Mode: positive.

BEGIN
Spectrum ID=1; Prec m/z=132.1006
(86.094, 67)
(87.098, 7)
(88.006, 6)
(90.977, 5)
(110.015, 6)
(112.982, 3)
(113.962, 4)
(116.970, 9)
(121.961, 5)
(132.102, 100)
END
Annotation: Tentative composition C6H14NO2+. tR 9.4 min.

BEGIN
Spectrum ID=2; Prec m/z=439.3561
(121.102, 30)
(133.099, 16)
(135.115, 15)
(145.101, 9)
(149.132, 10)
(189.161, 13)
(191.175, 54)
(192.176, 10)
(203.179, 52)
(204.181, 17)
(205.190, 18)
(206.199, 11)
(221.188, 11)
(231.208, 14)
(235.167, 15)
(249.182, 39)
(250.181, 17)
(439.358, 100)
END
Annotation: Composition C30H47O2+; not identified further. This scan alone may not settle the call. tR 9.4 min.

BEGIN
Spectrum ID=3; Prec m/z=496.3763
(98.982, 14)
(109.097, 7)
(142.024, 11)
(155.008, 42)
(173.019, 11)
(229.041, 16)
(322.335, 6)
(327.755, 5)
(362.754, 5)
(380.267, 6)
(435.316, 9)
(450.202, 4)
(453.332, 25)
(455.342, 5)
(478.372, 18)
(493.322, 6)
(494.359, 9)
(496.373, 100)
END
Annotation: Tentative composition C25H55NO6P+. tR 9.5 min.

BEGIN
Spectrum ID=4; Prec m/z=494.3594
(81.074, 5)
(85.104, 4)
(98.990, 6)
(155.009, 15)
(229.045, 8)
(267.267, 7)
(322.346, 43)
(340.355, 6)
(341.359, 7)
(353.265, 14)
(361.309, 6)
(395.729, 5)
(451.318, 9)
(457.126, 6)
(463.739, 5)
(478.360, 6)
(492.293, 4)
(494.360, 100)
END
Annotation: A weak lead: LPE O-20:1, C25H52NO6P, [M+H]+. This scan alone may not settle the call. (p = 0.54). tR 9.6 min.
Peak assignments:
  494.360: precursor
  451.318: C23H48O6P+ (C2H5N lost)
  361.309: C24H41O2+
  340.355: C22H46NO+
  322.346: C22H44N+
  267.267: C18H35O+
  155.009: C3H8O5P+

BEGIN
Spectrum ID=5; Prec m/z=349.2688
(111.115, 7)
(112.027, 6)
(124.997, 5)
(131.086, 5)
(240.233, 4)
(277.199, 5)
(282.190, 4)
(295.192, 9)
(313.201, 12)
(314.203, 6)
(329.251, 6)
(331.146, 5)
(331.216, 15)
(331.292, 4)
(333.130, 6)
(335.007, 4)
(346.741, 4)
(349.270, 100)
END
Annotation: Tentative composition C20H38NaO3+. This ion alone may not settle the call. tR 9.6 min.

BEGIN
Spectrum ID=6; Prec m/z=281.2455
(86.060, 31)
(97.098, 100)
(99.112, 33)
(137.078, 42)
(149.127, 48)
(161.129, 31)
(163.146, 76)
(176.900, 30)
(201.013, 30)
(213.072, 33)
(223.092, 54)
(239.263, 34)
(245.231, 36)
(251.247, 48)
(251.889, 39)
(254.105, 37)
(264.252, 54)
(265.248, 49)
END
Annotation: Composition C18H33O2+; not identified further. This scan alone may not settle the call. Much of the strong signal is not assigned to this ion. tR 9.6 min.

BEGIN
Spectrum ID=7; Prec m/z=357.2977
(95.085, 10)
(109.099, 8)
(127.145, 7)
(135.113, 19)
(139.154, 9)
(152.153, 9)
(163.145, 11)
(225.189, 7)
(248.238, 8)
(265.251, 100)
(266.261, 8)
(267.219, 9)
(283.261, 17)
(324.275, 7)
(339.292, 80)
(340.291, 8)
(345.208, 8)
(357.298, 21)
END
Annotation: Ion C21H41O4+, likely [M+H]+ of C21H40O4; structure open. Class: Glycerolipids. (p = 0.82). tR 9.7 min.
Peak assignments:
  357.298: precursor
  339.292: C21H39O3+ (H2O lost)
  283.261: C18H35O2+ (C3H6O2 lost)
  265.251: C18H33O+ (C3H8O3 lost)
  109.099: C8H13+
  95.085: C7H11+

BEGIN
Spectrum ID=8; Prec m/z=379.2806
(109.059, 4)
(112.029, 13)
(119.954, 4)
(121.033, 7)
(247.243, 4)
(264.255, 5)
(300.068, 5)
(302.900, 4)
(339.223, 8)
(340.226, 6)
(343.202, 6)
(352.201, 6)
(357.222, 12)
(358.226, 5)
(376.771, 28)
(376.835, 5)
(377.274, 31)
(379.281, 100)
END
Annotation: Tentative composition C21H40NaO4+. This scan alone may not settle the call. tR 9.7 min.

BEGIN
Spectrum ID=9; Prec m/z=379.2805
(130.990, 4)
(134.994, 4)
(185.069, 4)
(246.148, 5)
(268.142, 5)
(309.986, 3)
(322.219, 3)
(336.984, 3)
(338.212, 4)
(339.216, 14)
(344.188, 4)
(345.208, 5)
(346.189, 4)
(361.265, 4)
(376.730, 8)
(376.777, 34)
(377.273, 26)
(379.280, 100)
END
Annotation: Tentative composition C21H40NaO4+. This scan alone may not settle the call. tR 9.7 min.

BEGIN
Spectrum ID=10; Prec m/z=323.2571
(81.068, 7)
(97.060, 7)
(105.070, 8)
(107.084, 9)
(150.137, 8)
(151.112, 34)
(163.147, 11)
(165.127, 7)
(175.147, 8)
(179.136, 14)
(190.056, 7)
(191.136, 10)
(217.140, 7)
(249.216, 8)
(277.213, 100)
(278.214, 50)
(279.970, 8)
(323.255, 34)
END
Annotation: Ion C20H35O3+, likely [M+H]+ of C20H34O3; structure open. (p = 0.75). tR 9.8 min.
Peak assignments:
  323.255: precursor
  277.213: C18H29O2+ (C2H6O lost)
  175.147: C13H19+
  165.127: C11H17O+
  163.147: C12H19+
  151.112: C10H15O+
  107.084: C8H11+
  105.070: C8H9+

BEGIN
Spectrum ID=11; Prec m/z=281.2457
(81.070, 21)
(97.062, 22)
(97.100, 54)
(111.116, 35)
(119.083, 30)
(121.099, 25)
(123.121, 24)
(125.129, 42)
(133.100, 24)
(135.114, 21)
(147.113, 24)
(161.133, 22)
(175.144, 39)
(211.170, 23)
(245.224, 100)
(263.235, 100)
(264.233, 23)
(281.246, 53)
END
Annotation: Tentative composition C18H33O2+. tR 9.8 min.

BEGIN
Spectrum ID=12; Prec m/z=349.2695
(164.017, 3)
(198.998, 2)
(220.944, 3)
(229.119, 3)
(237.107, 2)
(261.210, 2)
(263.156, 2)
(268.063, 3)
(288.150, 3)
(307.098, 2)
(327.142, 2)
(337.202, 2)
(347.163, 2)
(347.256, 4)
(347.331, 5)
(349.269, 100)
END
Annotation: Composition C20H38NaO3+; not identified further. This ion alone may not settle the call. tR 9.8 min.

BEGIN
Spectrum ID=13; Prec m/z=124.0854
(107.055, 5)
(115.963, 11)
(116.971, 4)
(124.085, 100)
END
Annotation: Likely inorganic or metal-containing ion. (p = 0.80). tR 9.9 min.

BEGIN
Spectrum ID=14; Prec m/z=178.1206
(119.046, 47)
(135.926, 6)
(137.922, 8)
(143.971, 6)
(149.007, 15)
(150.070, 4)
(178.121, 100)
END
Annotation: Composition C11H16NO+; not identified further. This scan alone may not settle the call. tR 9.9 min.

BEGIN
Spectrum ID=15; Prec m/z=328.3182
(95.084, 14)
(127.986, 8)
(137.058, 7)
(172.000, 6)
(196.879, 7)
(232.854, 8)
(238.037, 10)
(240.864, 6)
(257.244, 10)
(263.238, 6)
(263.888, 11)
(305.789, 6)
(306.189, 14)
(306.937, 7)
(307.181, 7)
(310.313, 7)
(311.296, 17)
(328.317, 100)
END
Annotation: Composition C20H42NO2+; not identified further. This scan alone may not settle the call. tR 10.0 min.

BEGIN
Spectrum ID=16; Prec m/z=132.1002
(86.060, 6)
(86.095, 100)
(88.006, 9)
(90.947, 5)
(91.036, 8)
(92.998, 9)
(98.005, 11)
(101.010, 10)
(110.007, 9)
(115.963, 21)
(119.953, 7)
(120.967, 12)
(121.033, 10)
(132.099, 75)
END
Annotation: Losses from the precursor: CH2O2 to 86.095. Low-mass fragments fit 86.095 C5H12N+, 86.060 C4H8NO+. No formula scored well. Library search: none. tR 10.0 min.

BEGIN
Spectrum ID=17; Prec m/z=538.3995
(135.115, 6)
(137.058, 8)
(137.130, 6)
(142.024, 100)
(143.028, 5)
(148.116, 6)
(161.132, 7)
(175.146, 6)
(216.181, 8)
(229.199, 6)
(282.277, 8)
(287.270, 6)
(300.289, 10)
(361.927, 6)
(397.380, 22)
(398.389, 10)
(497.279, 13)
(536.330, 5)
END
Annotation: Tentative composition C31H57NO4P+. Much of the strong signal is not assigned to this ion. tR 10.0 min.

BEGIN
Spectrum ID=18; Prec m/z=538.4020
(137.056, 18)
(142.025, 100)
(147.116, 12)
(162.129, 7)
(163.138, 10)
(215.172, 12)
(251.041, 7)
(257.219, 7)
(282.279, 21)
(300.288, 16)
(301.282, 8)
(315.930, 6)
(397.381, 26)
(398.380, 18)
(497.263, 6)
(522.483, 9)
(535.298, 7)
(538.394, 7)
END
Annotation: [M+H]+ of C31H56NO4P; a weak lead is CCC(CCC(C)C1CCC2C3CC=C4CC(OP(=O)(O)OCCN)CCC4(C)C3CCC12C)C(C)C or something close to it. This scan alone may not settle the call. (p = 0.69). tR 10.0 min.
Possible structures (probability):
  CCC(CCC(C)C1CCC2C3CC=C4CC(OP(=O)(O)OCCN)CCC4(C)C3CCC12C)C(C)C as [M+H]+, p=0.34
  C=COP(=O)(OCC)OC1CCC2(C)C(=CCC3C2CCC2(C)C(C(C)CCCC(C)C)CCC32)C1 as [M+NH4]+, p=0.06
  not listed, p=0.60
Peak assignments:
  398.380: C28H48N+
  397.381: C29H49+
  282.279: C18H36NO+
  162.129: C11H16N+
  147.116: C11H15+
  142.025: C2H9NO4P+

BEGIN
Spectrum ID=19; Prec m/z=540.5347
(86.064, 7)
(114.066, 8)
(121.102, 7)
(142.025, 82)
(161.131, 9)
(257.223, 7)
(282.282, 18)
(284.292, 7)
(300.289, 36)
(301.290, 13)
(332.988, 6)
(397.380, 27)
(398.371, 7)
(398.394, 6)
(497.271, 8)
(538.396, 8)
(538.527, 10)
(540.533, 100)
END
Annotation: Tentative composition C34H70NO3+. This scan alone may not settle the call. tR 10.1 min.

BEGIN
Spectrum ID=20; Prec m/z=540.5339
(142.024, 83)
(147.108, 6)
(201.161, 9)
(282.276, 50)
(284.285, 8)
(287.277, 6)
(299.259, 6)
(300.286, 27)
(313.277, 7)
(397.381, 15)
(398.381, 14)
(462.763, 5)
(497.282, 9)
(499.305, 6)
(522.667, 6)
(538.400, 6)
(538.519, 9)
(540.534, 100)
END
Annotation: Tentative composition C34H70NO3+. This scan alone may not settle the call. Much of the strong signal is not assigned to this ion. tR 10.1 min.

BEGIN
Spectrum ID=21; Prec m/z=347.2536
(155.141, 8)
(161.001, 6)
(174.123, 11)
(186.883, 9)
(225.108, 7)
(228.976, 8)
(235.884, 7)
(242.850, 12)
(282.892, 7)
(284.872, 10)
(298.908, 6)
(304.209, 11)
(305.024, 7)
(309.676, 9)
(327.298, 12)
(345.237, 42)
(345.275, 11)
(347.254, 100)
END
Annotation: Tentative composition C20H36NaO3+. This scan alone may not settle the call. tR 10.1 min.

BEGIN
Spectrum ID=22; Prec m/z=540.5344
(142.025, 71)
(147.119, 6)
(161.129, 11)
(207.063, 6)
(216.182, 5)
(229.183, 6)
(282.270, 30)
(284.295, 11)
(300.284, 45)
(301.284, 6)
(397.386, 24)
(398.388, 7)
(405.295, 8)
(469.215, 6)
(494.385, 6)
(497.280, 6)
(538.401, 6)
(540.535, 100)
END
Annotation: Tentative composition C34H70NO3+. This scan alone may not settle the call. Much of the strong signal is not assigned to this ion. tR 10.1 min.

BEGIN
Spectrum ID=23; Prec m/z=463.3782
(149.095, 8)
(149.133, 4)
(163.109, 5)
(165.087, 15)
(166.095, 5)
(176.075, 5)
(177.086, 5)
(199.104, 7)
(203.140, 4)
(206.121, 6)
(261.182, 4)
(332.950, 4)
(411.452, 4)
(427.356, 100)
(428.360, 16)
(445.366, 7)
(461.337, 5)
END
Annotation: Tentative composition C29H51O4+. (p = 0.57). tR 10.1 min.
Peak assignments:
  445.366: C29H49O3+ (H2O lost)
  427.356: C29H47O2+ (2 H2O lost)
  149.133: C11H17+
  149.095: C10H13O+

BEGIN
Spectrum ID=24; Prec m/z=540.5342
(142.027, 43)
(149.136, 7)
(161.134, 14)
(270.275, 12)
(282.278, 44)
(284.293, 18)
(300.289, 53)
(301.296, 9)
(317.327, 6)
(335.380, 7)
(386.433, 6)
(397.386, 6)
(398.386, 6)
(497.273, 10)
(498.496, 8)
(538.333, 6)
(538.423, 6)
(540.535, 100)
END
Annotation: Tentative composition C34H70NO3+. This scan alone may not settle the call. (p = 0.86). tR 10.1 min.
Peak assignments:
  540.535: precursor
  300.289: C18H38NO2+
  284.293: C18H38NO+
  282.278: C18H36NO+
  161.134: C12H17+

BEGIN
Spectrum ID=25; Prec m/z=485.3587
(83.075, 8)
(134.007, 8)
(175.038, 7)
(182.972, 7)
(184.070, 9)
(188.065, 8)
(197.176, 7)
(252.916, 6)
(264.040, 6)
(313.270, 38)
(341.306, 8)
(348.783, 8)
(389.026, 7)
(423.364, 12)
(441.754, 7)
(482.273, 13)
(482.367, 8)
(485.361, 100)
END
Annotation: Tentative composition C31H49O4+. This scan alone may not settle the call. tR 10.1 min.

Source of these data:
Organism or sample type: Mus musculus
Mass spectrometer: maXis
Strain: C57Bl/6
Antibiotics: none
Method: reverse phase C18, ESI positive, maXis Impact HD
Genotype: wild type
Material: feces
Treatment: normal chow diet
Extract: ethanol-water (9:1)
Time: 11 months
Health: NASH,lean, adenomas
Title: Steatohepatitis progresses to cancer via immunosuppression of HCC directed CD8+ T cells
